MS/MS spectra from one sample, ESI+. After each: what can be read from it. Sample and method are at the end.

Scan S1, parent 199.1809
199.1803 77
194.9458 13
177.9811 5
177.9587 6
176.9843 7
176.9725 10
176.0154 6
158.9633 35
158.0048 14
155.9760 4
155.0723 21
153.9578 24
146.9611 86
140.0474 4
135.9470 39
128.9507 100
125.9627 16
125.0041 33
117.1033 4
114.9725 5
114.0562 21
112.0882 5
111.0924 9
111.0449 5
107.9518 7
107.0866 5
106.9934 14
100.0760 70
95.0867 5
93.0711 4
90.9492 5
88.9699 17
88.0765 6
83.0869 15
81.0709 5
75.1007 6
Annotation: Best ion formula, uncertain: C11H23N2O+. The call may need more than this one scan. Much of the strong signal is not assigned to this ion. RT 2.9 min.

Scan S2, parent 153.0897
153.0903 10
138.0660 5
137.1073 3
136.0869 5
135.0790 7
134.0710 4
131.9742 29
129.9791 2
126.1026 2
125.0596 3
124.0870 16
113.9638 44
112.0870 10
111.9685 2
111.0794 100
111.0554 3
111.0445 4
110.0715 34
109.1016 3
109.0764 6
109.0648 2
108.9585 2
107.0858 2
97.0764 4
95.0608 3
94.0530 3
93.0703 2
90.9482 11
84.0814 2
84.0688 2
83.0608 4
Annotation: Mass differences fit C2H2O to 111.0794. Fragments with one fitting formula: 124.0870 C6H10N3+, 112.0870 C5H10N3+, 110.0715 C5H8N3+, 109.0764 C6H9N2+. Often a marker: 110.0715 (histidine immonium); isomers are possible. RT 2.9 min.

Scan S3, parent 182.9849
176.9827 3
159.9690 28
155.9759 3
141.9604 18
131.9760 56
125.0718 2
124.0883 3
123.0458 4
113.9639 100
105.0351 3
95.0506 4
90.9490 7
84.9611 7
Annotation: Reads as inorganic or metal-containing ion. (p = 0.80). RT 2.9 min.

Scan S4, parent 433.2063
433.2061 37 C20H33O10+ (precursor)
390.1828 2
389.1799 9
218.1099 2
217.1066 15
173.0806 20 C8H13O4+
156.0734 10
155.0701 100 C8H11O3+
129.0546 5 C6H9O3+
127.0754 5 C7H11O2+
111.0442 13 C6H7O2+
83.0496 7 C5H7O+
Annotation: Tentatively 1,4,7,14,17,20-hexaoxacyclohexacosane-8,13,21,26-tetrone, O=C1CCCCC(=O)OCCOCCOC(=O)CCCCC(=O)OCCOCCO1 (C20H32O10, [M+H]+). Likely class: Carboxylic acids and derivatives. (p = 0.67). RT 3.0 min.
Chance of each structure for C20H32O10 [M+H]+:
- 1,4,7,14,17,20-hexaoxacyclohexacosane-8,13,21,26-tetrone, O=C1CCCCC(=O)OCCOCCOC(=O)CCCCC(=O)OCCOCCO1, p=0.67
- something else, p=0.33

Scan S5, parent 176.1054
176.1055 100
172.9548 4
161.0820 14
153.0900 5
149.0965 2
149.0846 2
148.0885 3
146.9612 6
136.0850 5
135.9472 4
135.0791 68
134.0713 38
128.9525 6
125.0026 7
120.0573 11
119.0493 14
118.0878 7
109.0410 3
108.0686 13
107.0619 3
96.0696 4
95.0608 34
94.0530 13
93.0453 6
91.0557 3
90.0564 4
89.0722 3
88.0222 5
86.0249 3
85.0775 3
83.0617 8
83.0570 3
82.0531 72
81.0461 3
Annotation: Fragments with one fitting formula: 134.0713 C7H8N3+. RT 2.9 min.

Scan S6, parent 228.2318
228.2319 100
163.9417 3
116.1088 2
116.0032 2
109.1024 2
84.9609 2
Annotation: Best ion formula, uncertain: C14H30NO+. RT 2.9 min.

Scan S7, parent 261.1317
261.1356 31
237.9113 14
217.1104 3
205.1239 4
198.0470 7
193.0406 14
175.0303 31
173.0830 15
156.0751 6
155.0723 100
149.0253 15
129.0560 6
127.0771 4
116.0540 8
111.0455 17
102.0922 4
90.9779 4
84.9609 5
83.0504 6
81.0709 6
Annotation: Likely magnesium adduct ion: MgC12H19N3O2+. (p = 0.65). RT 2.9 min.

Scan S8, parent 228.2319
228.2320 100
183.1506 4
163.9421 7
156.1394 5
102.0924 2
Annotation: Best ion formula, uncertain: C14H30NO+. A better scan would help confirm this. RT 3.0 min.

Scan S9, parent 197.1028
197.1032 23 C8H13N4O2+ (precursor)
193.0384 22
181.1229 3
180.0988 13
179.0927 100 C8H11N4O+
176.0157 4
175.0276 35
174.9853 22
158.0040 10
156.0975 4
155.0948 68
153.1153 13
153.1039 3
151.1137 4
144.9678 4
138.1036 5 C7H12N3+
138.0871 5
138.0675 5 C6H8N3O+
137.0820 89 C6H9N4+
135.1181 3
131.9752 4
126.9567 4
125.0041 32
114.1289 4
113.0823 55 C4H9N4+
111.0928 4
109.0774 3
106.9928 6
100.0771 15 C5H10NO+
96.0569 10 C4H6N3+
95.0867 6
95.0617 11 C5H7N2+
93.0713 4
84.9607 6
83.0867 5 C6H11+
81.0707 8 C6H9+
Annotation: C8H13N4O2+; most likely C8H12N4O2 as [M+H]+. No structure assigned. (p = 0.83). RT 2.9 min.

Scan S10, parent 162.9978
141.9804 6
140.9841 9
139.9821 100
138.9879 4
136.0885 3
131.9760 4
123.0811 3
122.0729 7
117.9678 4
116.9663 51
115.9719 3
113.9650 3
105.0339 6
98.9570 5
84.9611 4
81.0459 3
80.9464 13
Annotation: Reads as inorganic or metal-containing ion. (p = 0.80). RT 2.9 min.

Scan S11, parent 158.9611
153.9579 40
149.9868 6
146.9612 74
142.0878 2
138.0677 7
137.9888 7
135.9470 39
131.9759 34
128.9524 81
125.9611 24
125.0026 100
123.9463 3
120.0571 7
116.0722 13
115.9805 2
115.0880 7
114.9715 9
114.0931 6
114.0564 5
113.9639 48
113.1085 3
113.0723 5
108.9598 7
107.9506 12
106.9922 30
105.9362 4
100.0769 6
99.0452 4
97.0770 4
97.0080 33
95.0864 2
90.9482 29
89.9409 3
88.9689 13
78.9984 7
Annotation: Reads as inorganic or metal-containing ion. (p = 0.80). RT 2.9 min.

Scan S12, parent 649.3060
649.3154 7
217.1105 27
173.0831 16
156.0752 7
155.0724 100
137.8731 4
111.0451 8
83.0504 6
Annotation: Fragments with one fitting formula: 111.0451 C6H7O2+, 83.0504 C5H7O+. RT 3.0 min.

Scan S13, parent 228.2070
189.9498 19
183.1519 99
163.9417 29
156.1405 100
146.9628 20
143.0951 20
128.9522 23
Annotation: Best ion formula, uncertain: C12H26N3O+. The call may need more than this one scan. RT 3.0 min.

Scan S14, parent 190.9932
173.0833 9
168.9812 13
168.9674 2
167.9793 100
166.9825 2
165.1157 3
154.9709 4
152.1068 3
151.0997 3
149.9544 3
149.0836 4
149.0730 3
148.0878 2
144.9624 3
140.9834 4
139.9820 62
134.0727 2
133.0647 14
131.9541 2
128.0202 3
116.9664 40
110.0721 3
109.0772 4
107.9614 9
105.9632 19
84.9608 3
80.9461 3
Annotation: Reads as inorganic or metal-containing ion. (p = 0.80). RT 2.9 min.

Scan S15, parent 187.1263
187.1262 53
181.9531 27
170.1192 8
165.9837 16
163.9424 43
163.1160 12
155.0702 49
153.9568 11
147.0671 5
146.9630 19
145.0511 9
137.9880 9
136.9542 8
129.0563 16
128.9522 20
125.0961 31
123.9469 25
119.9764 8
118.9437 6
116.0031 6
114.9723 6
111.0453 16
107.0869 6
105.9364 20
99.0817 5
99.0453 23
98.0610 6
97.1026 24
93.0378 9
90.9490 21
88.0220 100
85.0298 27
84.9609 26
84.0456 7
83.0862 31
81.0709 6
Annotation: Best ion formula, uncertain: C9H19N2S+. The call may need more than this one scan. Much of the strong signal is not assigned to this ion. RT 3.0 min.

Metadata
Sample origin: Homo sapiens
Instrument: Q Exactive
Preparation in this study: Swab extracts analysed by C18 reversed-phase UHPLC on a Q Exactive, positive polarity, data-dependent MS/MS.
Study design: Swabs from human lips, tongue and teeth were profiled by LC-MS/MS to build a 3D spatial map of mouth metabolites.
Material: mouth swab
Method: C18 RP-UHPLC, Q Exactive, positive mode
Project: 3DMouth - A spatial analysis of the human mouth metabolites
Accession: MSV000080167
